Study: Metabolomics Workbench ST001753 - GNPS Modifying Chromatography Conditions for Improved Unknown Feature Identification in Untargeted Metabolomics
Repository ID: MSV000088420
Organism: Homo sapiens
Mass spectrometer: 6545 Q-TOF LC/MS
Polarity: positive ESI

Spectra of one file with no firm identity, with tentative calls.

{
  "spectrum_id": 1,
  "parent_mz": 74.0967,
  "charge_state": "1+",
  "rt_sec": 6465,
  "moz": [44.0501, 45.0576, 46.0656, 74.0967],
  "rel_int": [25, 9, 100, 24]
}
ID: Composition C4H12N+; not identified further. May be an in-source fragment. (p = 0.98).
Annotated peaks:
  44.0501 C2H6N+ loss of C2H6
  46.0656 C2H8N+ loss of C2H4
  74.0967 precursor

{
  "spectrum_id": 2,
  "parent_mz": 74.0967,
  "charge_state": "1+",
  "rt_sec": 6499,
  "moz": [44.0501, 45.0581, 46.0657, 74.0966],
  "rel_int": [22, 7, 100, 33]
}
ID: Composition C4H12N+; not identified further. May be an in-source fragment. (p = 0.98).
Annotated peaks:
  44.0501 C2H6N+ loss of C2H6
  46.0657 C2H8N+ loss of C2H4
  74.0966 precursor

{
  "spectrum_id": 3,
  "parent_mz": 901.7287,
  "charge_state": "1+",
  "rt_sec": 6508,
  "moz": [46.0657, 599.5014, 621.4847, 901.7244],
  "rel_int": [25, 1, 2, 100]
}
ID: Composition C57H98NaO6+; not identified further. This ion alone may not settle the call.

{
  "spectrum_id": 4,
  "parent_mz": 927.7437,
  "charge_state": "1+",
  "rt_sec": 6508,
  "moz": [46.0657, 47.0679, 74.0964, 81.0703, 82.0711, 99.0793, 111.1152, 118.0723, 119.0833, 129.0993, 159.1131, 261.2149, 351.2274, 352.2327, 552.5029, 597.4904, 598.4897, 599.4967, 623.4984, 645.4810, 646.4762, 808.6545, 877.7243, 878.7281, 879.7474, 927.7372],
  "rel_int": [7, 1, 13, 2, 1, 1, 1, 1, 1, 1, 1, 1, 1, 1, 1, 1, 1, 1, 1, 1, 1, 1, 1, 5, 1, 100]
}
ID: Small ions: 111.1152 C8H15+, 81.0703 C6H9+, 74.0964 C4H12N+, 46.0657 C2H8N+.

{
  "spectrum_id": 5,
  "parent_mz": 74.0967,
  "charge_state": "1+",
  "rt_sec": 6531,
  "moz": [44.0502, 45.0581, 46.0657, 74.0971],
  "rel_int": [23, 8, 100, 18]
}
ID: Composition C4H12N+; not identified further. May be an in-source fragment. (p = 0.98).
Annotated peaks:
  44.0502 C2H6N+ loss of C2H6
  46.0657 C2H8N+ loss of C2H4
  74.0971 precursor

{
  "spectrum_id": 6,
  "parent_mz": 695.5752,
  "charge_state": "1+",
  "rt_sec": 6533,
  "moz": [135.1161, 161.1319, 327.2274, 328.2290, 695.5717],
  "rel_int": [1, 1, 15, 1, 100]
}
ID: Probably CE 20:4, C47H76O2, as [M+Na]+. (p = 0.78).
Annotated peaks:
  135.1161 C10H15+
  161.1319 C12H17+
  327.2274 C20H32NaO2+
  695.5717 precursor

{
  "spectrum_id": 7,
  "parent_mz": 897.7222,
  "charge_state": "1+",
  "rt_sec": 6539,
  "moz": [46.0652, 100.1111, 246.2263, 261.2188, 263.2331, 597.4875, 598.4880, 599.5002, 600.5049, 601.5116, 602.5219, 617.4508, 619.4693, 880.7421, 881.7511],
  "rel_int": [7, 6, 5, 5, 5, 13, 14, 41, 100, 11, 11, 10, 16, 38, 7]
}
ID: Small ions: 100.1111 C6H14N+, 46.0652 C2H8N+.

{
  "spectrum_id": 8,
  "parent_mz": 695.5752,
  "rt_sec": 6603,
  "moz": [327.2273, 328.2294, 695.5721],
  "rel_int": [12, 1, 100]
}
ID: Tentatively the lipid CE 20:4 (C47H76O2, [M+Na]+). (p = 0.50).
Annotated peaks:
  327.2273 C20H32NaO2+
  695.5721 precursor

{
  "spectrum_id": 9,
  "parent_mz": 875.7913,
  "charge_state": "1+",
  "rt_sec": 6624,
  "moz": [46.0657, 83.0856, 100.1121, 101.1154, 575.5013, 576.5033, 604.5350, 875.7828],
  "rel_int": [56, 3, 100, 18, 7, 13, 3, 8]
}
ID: Small ions: 100.1121 C6H14N+, 46.0657 C2H8N+.

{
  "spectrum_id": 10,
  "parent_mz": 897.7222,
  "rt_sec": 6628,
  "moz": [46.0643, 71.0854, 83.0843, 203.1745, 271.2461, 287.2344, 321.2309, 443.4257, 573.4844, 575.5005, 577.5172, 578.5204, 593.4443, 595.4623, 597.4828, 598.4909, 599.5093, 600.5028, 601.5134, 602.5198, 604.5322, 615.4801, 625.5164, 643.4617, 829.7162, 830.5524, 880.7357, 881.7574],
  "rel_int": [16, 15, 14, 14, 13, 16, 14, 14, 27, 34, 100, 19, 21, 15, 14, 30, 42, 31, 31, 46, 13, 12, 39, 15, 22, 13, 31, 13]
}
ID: Small ions: 83.0843 C6H11+, 71.0854 C5H11+, 46.0643 C2H8N+.

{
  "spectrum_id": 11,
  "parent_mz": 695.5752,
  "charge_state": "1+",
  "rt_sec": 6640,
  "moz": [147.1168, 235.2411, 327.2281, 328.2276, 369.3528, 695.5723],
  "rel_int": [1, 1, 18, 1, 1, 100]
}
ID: Probably CE 20:4, C47H76O2, as [M+Na]+. (p = 0.79).
Annotated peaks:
  147.1168 C11H15+
  369.3528 C27H45+
  695.5723 precursor

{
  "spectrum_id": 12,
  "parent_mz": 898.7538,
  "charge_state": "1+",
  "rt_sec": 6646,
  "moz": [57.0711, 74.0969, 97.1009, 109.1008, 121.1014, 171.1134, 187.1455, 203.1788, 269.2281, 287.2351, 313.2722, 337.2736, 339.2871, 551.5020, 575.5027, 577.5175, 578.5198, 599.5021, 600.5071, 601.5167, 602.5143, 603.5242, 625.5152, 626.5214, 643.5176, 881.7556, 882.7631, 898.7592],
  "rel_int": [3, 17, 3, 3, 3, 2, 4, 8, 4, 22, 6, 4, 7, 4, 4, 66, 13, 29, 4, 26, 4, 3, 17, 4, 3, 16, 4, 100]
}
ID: Small ions: 121.1014 C9H13+, 74.0969 C4H12N+.

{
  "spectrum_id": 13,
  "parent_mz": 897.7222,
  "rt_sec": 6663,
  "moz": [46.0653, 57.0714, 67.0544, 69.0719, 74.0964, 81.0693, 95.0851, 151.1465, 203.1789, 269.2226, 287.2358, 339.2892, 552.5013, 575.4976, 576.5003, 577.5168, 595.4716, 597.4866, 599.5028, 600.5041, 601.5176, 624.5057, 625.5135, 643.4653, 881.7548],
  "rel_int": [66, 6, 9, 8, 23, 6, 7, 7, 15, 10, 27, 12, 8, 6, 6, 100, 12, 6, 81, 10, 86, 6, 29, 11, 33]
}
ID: Small ions: 74.0964 C4H12N+, 67.0544 C5H7+, 46.0653 C2H8N+.

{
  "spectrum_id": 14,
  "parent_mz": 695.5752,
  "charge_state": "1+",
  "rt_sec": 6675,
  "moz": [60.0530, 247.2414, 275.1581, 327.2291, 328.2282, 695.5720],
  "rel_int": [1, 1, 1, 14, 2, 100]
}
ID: Probably CE 20:4, C47H76O2, as [M+Na]+. This scan alone may not settle the call. (p = 0.75)

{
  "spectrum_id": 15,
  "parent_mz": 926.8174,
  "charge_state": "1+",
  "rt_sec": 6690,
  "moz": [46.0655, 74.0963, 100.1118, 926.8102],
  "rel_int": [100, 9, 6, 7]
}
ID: Small ions: 100.1118 C6H14N+, 74.0963 C4H12N+, 46.0655 C2H8N+.

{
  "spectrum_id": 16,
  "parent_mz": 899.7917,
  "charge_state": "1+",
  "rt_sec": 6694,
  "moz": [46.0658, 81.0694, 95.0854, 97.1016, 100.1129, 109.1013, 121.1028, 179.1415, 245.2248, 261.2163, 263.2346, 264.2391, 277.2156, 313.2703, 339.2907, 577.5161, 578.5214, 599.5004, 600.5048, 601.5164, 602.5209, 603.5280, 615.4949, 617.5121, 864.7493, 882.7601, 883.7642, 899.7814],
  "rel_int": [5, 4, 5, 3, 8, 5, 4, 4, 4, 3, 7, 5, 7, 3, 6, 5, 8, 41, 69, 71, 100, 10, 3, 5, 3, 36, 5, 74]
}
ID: Composition C57H104NO6+; not identified further. Class: Glycerolipids. The selected precursor is its M+1 isotope peak. (p = 0.92)

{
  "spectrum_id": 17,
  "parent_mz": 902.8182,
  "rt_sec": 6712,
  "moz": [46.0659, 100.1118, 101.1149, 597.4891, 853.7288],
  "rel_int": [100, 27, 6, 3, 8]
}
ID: Small ions: 100.1118 C6H14N+, 46.0659 C2H8N+.

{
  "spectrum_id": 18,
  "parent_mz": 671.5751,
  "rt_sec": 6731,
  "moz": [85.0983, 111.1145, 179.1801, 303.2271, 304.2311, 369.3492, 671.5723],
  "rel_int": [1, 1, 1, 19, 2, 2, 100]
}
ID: Tentatively the lipid CE 18:2 (C45H76O2, [M+Na]+). (p = 0.67).
Annotated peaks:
  179.1801 C13H23+
  303.2271 C18H32NaO2+
  671.5723 precursor

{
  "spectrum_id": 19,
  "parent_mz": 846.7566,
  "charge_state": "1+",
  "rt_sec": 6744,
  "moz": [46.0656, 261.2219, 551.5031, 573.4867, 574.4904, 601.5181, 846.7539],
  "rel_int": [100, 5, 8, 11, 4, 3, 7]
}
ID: Tentative composition C53H100NO6+. (p = 0.83).
Annotated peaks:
  261.2219 C18H29O+
  551.5031 C35H67O4+
  573.4867 C37H65O4+
  846.7539 precursor
